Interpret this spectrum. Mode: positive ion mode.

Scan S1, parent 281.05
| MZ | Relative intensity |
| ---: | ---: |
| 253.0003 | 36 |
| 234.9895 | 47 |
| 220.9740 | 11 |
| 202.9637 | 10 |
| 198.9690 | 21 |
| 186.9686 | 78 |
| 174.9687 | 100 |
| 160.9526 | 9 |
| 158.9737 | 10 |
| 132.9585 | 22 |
Reads as inorganic or metal-containing ion. Confidence 0.65. tR 32 s.

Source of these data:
Organisms in the study include: Homo sapiens, Felis catus
MS platform: qExactive
Method: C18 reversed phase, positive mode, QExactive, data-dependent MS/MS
Extract: 70% methanol swab extract
Project: Fermentation Festival Samples GNPS
